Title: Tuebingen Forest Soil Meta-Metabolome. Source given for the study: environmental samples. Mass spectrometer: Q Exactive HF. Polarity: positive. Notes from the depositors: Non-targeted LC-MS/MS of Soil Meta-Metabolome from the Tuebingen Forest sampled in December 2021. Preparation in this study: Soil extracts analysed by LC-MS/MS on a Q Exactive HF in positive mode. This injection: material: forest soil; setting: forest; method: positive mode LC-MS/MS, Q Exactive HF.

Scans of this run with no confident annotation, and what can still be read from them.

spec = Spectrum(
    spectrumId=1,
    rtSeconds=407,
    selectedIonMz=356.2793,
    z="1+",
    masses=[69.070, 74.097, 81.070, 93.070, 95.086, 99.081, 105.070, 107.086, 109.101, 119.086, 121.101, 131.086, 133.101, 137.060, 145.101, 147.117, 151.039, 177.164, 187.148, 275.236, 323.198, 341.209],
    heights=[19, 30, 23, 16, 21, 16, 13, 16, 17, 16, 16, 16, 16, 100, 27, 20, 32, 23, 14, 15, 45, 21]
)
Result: Ion formula probably C20H38NO4+. Estimated probability 0.82.
Peak formulas, by exact mass: m/z 69.070 C5H9+; m/z 81.070 C6H9+; m/z 93.070 C7H9+; m/z 95.086 C7H11+; m/z 99.081 C6H11O+; m/z 105.070 C8H9+; m/z 107.086 C8H11+; m/z 109.101 C8H13+; m/z 119.086 C9H11+; m/z 137.060 C8H9O2+; m/z 151.039 C8H7O3+; m/z 177.164 C13H21+; m/z 187.148 C14H19+

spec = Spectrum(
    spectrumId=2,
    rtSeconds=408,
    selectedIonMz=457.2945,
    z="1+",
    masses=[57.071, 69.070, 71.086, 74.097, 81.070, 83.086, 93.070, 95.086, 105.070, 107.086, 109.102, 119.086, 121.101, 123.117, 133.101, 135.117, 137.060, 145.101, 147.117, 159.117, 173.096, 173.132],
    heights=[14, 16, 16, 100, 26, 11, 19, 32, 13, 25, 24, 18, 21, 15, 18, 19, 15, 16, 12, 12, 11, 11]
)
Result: Ion formula probably C28H41O5+. Estimated probability 0.86.
Peak formulas, by exact mass: m/z 57.071 C4H9+; m/z 69.070 C5H9+; m/z 71.086 C5H11+; m/z 81.070 C6H9+; m/z 83.086 C6H11+; m/z 93.070 C7H9+; m/z 95.086 C7H11+; m/z 105.070 C8H9+; m/z 107.086 C8H11+; m/z 109.102 C8H13+; m/z 119.086 C9H11+; m/z 137.060 C8H9O2+; m/z 173.096 C12H13O+

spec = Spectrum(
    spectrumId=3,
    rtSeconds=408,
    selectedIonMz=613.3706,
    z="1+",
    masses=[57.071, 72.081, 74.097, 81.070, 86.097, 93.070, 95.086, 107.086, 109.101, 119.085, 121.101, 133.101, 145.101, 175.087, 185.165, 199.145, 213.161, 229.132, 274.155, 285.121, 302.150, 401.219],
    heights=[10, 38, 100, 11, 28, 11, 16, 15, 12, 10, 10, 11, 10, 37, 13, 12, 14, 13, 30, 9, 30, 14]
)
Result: Fragments with one fitting formula: 119.085 C9H11+, 109.101 C8H13+, 107.086 C8H11+, 95.086 C7H11+, 93.070 C7H9+, 86.097 C5H12N+, 81.070 C6H9+, 74.097 C4H12N+, 72.081 C4H10N+. Possible markers: 86.097 (leucine or isoleucine immonium). Formula: undetermined. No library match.

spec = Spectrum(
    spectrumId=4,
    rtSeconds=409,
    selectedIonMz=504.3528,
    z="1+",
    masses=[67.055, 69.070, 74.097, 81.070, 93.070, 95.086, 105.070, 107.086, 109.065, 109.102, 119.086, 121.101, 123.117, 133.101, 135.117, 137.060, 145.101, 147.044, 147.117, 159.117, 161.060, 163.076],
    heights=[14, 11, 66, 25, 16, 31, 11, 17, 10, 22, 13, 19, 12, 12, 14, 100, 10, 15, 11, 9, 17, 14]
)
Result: Fragments with one fitting formula: 119.086 C9H11+, 109.102 C8H13+, 109.065 C7H9O+, 107.086 C8H11+, 105.070 C8H9+, 95.086 C7H11+, 93.070 C7H9+, 81.070 C6H9+, 69.070 C5H9+. Formula: undetermined. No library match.

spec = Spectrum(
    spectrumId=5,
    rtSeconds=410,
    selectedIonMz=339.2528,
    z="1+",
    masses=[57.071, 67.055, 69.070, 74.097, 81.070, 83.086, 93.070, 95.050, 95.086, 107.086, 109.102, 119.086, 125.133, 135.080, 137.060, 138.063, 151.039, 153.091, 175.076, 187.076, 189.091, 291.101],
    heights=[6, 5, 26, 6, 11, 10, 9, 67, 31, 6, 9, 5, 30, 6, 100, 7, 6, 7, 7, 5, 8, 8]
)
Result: Likely formula C20H34O4 ([M+H]+, ion C20H35O4+). Estimated probability 0.85.
Peak formulas, by exact mass: m/z 57.071 C4H9+; m/z 67.055 C5H7+; m/z 69.070 C5H9+; m/z 81.070 C6H9+; m/z 83.086 C6H11+; m/z 93.070 C7H9+; m/z 95.050 C6H7O+; m/z 95.086 C7H11+; m/z 107.086 C8H11+; m/z 109.102 C8H13+; m/z 119.086 C9H11+; m/z 125.133 C9H17+; m/z 135.080 C9H11O+; m/z 137.060 C8H9O2+; m/z 151.039 C8H7O3+; m/z 153.091 C9H13O2+; m/z 175.076 C11H11O2+

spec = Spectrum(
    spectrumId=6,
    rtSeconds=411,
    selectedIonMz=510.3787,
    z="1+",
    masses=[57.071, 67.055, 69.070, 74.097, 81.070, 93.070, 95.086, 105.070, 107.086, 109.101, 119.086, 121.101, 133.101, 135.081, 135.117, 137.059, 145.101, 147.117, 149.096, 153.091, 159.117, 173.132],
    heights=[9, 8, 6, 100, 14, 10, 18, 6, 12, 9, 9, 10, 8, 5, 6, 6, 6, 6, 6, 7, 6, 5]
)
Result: Ion formula probably C29H52NO6+. Estimated probability 0.79.
Peak formulas, by exact mass: m/z 57.071 C4H9+; m/z 67.055 C5H7+; m/z 69.070 C5H9+; m/z 81.070 C6H9+; m/z 93.070 C7H9+; m/z 95.086 C7H11+; m/z 105.070 C8H9+; m/z 107.086 C8H11+; m/z 109.101 C8H13+; m/z 119.086 C9H11+; m/z 135.081 C9H11O+; m/z 137.059 C8H9O2+; m/z 153.091 C9H13O2+

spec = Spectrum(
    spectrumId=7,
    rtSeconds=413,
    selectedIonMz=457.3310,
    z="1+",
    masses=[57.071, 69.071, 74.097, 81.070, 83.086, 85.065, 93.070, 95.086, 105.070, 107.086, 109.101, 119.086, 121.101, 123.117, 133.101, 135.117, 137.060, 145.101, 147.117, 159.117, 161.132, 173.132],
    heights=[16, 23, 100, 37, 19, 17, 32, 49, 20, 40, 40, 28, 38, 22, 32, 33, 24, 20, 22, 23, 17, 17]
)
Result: Ion formula probably C29H45O4+. Estimated probability 0.81.
Candidates for C29H44O4 [M+H]+, with the chance of each: 0.12 CC(C)=CCCC1=C2C(CC3(C)C2CC(O)C2C4(C)CCC(O)C(C)C4CCC23C)OC1=O; 0.88 other
Peak formulas, by exact mass: m/z 57.071 C4H9+; m/z 69.071 C5H9+; m/z 81.070 C6H9+; m/z 83.086 C6H11+; m/z 85.065 C5H9O+; m/z 93.070 C7H9+; m/z 95.086 C7H11+; m/z 105.070 C8H9+; m/z 107.086 C8H11+; m/z 109.101 C8H13+; m/z 119.086 C9H11+; m/z 137.060 C8H9O2+; m/z 161.132 C12H17+

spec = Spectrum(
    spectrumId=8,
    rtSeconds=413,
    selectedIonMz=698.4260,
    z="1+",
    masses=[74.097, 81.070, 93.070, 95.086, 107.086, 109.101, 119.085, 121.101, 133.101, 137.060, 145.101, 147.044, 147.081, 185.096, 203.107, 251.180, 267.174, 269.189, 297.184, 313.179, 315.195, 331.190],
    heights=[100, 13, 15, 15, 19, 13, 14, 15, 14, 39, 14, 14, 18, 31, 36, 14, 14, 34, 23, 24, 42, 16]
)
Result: Fragments with one fitting formula: 119.085 C9H11+, 109.101 C8H13+, 107.086 C8H11+, 95.086 C7H11+, 93.070 C7H9+, 81.070 C6H9+, 74.097 C4H12N+. Formula: undetermined. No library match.
